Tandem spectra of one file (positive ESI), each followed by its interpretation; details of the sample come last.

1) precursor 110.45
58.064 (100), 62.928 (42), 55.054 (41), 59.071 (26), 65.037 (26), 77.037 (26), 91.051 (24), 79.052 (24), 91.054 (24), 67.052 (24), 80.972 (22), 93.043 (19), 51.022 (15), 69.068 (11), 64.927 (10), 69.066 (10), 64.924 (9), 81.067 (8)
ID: Formula: undetermined. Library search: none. It comes off at 1225 s.

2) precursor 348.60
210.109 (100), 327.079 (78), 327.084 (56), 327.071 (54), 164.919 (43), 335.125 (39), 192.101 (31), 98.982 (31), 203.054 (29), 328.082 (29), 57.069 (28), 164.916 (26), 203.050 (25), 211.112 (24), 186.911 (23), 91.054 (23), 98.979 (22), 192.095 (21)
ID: Fragments with one fitting formula: 91.054 C7H7+, 57.069 C4H9+. Formula: undetermined. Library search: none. It comes off at 1226 s.

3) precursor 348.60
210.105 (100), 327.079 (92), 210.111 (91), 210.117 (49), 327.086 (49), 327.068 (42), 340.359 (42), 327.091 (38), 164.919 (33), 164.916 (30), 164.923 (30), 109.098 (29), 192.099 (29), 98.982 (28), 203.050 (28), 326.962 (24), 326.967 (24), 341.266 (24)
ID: Formula: undetermined. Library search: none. It comes off at 1226 s.

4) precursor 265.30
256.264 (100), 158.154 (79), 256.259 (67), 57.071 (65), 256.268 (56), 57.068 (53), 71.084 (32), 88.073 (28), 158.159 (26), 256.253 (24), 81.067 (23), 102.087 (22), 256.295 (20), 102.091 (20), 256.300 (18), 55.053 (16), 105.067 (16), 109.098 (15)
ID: Formula: undetermined. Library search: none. It comes off at 1226 s.

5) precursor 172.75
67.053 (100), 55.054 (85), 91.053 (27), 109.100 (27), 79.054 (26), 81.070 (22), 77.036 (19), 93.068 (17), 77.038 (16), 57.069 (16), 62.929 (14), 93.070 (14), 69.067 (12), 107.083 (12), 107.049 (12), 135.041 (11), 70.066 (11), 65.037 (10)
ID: Formula: undetermined. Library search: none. It comes off at 1228 s.

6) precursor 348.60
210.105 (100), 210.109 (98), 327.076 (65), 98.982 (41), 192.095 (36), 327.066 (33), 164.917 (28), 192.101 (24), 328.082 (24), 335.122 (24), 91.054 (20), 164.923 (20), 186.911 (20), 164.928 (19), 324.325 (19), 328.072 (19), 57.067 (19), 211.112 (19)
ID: Fragments with one fitting formula: 91.054 C7H7+. Formula: undetermined. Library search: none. It comes off at 1225 s.

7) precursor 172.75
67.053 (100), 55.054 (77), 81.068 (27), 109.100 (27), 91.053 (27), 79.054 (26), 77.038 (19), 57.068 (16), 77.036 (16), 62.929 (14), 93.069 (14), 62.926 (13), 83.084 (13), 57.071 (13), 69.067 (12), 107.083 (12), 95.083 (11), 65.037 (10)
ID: Formula: undetermined. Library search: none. It comes off at 1227 s.

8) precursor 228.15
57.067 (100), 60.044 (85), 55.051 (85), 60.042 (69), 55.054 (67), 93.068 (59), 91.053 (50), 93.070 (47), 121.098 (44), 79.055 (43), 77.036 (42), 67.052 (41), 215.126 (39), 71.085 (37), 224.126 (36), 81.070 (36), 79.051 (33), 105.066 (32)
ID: Fragments with one fitting formula: 121.098 C4H13N2O2+, 93.070 C7H9+, 81.070 C6H9+. Formula: undetermined. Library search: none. It comes off at 1226 s.

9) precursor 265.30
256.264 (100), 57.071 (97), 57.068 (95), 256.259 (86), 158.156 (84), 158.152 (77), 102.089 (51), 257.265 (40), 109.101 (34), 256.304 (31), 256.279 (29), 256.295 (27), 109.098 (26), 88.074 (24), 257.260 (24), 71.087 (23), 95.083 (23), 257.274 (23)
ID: Formula: undetermined. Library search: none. It comes off at 1228 s.

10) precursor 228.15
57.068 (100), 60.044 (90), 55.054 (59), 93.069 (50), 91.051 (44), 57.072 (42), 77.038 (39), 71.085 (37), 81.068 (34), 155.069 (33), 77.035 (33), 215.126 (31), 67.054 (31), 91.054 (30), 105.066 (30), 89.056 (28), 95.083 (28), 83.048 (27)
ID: Fragments with one fitting formula: 91.054 C7H7+, 77.038 C6H5+, 67.054 C5H7+. Formula: undetermined. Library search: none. It comes off at 1225 s.

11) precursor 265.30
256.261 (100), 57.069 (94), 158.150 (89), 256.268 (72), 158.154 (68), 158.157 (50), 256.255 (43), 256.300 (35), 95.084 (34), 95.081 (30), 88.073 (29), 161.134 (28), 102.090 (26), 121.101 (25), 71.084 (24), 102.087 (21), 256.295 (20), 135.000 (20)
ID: Fragments with one fitting formula: 57.069 C4H9+. Formula: undetermined. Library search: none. It comes off at 1226 s.

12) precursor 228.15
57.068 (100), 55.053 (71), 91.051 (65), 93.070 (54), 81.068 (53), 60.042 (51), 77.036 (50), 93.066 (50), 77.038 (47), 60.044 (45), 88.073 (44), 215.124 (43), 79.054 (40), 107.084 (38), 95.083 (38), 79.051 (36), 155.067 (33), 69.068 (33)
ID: Fragments with one fitting formula: 93.070 C7H9+, 77.038 C6H5+. Formula: undetermined. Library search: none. It comes off at 1227 s.

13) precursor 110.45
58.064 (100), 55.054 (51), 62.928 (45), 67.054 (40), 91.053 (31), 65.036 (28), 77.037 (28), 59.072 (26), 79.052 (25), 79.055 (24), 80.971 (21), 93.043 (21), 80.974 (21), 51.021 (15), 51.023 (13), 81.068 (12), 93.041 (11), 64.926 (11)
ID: Formula: undetermined. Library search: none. It comes off at 1228 s.

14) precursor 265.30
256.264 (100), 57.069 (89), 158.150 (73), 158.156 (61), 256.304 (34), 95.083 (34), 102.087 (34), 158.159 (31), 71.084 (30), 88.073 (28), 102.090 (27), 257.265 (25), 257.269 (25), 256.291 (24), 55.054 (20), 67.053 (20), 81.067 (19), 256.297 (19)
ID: Fragments with one fitting formula: 57.069 C4H9+. Formula: undetermined. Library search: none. It comes off at 1225 s.

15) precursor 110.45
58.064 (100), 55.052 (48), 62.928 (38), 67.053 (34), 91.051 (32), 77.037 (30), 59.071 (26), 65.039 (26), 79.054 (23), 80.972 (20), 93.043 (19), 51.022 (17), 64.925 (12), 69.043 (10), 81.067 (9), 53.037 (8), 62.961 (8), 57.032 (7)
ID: Formula: undetermined. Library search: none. It comes off at 1228 s.

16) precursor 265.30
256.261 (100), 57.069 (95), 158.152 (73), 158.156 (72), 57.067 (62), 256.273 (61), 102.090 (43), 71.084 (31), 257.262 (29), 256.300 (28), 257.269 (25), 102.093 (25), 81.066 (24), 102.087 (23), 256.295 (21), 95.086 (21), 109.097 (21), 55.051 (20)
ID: Fragments with one fitting formula: 57.069 C4H9+. Formula: undetermined. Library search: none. It comes off at 1227 s.

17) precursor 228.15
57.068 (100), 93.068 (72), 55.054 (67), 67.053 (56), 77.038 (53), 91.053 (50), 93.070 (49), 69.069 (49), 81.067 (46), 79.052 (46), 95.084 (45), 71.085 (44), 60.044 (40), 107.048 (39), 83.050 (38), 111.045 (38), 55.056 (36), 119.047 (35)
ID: Fragments with one fitting formula: 93.070 C7H9+, 77.038 C6H5+, 69.069 C5H9+. Formula: undetermined. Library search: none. It comes off at 1228 s.

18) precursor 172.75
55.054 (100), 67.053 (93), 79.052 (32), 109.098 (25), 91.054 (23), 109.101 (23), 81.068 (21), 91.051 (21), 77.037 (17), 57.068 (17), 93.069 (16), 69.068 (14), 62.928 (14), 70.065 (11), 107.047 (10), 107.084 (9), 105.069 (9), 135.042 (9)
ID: Formula: undetermined. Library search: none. It comes off at 1225 s.

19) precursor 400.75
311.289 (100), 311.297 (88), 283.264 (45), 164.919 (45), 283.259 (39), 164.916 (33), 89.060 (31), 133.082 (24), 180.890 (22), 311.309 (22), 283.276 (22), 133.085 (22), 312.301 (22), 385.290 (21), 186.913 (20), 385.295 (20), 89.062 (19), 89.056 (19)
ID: Fragments with one fitting formula: 89.060 C4H9O2+. Formula: undetermined. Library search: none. It comes off at 1226 s.

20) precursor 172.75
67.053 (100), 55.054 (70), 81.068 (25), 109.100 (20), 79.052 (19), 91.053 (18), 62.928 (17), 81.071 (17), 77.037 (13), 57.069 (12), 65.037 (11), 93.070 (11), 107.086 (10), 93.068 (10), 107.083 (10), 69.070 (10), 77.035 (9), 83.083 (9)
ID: Formula: undetermined. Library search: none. It comes off at 1225 s.

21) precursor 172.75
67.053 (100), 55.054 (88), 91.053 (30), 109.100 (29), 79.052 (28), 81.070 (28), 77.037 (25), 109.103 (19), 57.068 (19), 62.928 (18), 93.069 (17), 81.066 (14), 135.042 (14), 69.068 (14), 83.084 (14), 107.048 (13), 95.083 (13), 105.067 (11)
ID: Formula: undetermined. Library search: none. It comes off at 1226 s.

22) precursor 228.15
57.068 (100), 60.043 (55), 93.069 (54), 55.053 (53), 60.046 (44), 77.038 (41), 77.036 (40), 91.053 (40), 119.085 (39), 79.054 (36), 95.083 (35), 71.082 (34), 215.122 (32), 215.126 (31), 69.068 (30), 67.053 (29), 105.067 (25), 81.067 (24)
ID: Fragments with one fitting formula: 119.085 C9H11+, 77.038 C6H5+. Formula: undetermined. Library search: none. It comes off at 1226 s.

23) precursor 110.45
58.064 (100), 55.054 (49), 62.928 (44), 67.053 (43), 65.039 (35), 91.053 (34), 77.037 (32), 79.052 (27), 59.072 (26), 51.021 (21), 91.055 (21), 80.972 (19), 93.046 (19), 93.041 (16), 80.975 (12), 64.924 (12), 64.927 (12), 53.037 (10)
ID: Formula: undetermined. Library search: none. It comes off at 1226 s.

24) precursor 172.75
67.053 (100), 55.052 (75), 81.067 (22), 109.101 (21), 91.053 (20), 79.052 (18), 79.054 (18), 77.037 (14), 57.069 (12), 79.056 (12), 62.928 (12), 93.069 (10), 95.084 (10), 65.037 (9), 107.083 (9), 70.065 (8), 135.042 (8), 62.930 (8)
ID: Formula: undetermined. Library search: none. It comes off at 1228 s.

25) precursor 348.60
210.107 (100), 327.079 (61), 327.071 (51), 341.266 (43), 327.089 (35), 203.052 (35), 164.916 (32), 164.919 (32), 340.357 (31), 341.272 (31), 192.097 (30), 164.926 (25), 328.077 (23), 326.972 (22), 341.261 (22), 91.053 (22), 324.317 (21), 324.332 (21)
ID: Formula: undetermined. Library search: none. It comes off at 1227 s.

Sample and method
Species named by the depositors: Water
Sample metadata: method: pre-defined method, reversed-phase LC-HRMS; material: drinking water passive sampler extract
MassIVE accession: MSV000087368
